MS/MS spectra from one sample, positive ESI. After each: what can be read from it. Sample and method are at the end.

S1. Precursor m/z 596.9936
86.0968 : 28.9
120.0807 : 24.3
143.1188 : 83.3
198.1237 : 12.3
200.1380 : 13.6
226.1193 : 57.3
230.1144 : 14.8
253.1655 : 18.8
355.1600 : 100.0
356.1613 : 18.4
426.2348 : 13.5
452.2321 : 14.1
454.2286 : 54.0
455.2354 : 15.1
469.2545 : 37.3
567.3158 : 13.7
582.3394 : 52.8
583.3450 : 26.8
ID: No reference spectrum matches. No formula scored well. Small ions: 120.0807 C8H10N+, 86.0968 C5H12N+. tR 306 s.

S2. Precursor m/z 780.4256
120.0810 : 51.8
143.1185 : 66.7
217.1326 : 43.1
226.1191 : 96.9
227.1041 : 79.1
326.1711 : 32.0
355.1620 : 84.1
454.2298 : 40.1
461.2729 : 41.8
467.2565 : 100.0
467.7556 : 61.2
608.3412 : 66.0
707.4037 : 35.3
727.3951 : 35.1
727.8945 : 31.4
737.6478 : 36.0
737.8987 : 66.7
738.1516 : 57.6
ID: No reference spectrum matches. No formula scored well. Small ions: 143.1185 C7H15N2O+, 120.0810 C8H10N+. tR 317 s.

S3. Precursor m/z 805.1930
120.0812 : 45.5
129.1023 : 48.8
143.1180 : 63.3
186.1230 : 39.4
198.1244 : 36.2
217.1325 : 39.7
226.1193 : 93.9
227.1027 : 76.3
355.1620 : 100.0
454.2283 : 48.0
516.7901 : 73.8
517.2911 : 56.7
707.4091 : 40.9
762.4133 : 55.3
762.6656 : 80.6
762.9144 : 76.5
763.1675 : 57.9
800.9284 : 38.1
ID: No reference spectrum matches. No formula scored well. Small ions: 143.1180 C7H15N2O+, 129.1023 C6H13N2O+, 120.0812 C8H10N+. tR 320 s.

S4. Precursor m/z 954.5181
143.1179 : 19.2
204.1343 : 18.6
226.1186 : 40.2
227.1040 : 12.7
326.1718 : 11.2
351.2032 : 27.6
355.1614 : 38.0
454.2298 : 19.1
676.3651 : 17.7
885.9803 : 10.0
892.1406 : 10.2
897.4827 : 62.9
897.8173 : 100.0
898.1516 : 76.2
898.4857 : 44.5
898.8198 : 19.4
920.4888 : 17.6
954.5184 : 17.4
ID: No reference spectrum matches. No formula scored well. Small ions: 143.1179 C7H15N2O+. tR 327 s.

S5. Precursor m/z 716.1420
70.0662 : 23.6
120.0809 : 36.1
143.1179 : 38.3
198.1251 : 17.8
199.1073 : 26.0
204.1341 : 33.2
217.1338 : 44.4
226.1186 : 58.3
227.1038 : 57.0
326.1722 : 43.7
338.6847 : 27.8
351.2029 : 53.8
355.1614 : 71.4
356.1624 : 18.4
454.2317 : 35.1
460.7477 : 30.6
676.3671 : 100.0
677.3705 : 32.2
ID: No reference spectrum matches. No formula scored well. Small ions: 143.1179 C7H15N2O+, 120.0809 C8H10N+. tR 327 s.

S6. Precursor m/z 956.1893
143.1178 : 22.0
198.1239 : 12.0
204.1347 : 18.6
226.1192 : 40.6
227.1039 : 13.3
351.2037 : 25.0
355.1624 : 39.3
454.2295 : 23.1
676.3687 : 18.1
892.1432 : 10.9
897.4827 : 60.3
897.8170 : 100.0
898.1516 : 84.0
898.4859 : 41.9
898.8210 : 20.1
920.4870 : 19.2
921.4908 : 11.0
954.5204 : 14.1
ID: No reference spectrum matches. No formula scored well. Small ions: 143.1178 C7H15N2O+. tR 328 s.

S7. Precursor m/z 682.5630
184.0739 : 4.3
252.2700 : 12.5 "C17H34N+"
256.2650 : 4.6
264.2692 : 100.0 "C18H34N+"
265.2724 : 21.1
282.2788 : 9.5 "C18H36NO+"
502.4992 : 7.5 "C34H64NO+"
519.3633 : 12.7
521.5170 : 4.4
682.5651 : 11.2 "C40H76NO7+ (precursor)"
ID: Likely the lipid HexCer 34:1;O2 (C40H77NO8, [M+H-H2O]+). Confidence 0.77. tR 627 s.

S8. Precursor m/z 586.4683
71.0517 : 5.4
109.1018 : 11.5 "C8H13+"
127.1103 : 17.4
155.1434 : 31.5 "C10H19O+"
211.2061 : 9.6 "C14H27O+"
239.2357 : 6.4
271.1892 : 76.6
272.1954 : 18.0
299.2215 : 100.0 "C17H31O4+"
300.2266 : 18.0
327.2556 : 24.1
355.2846 : 48.1 "C21H39O4+"
356.2907 : 17.2
383.3156 : 32.9 "C23H43O4+"
411.3457 : 9.5
439.3784 : 92.2 "C27H51O4+"
440.3804 : 19.4
558.0103 : 12.7
ID: Best ion formula, uncertain: C33H64NO7+. tR 676 s.

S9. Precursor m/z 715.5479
307.2246 : 2.9 "C17H32NaO3+"
319.2242 : 9.9 "C18H32NaO3+"
321.2407 : 2.6 "C18H34NaO3+"
435.3124 : 2.4 "C26H43O5+"
445.2831 : 2.4
495.4388 : 4.3 "C29H60NaO4+"
517.4237 : 3.1 "C31H58NaO4+"
627.4996 : 4.1 "C40H67O5+"
628.4961 : 2.4
629.4743 : 4.6 "C37H66NaO6+"
649.5018 : 24.6 "C37H70NaO7+"
650.5071 : 9.6
655.4879 : 4.0
656.4943 : 2.4
713.5387 : 5.2
715.5487 : 100.0 "C42H76NaO7+ (precursor)"
ID: Best ion formula, uncertain: C42H76NaO7+. Confidence 0.59. tR 717 s.

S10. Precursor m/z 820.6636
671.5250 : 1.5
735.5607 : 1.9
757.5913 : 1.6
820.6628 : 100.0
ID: Ion formula C47H91NNaO8+; adduct and structure open. Another ion of the same compound would help confirm this. tR 784 s.

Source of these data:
Source given for the study: food metagenome
Acquired on: maXis
Study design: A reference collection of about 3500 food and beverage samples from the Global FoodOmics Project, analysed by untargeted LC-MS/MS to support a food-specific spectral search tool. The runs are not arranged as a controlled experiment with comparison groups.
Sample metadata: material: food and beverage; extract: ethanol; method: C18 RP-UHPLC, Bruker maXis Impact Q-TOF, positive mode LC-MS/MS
Study: Global Foodomics dataset 3500
MassIVE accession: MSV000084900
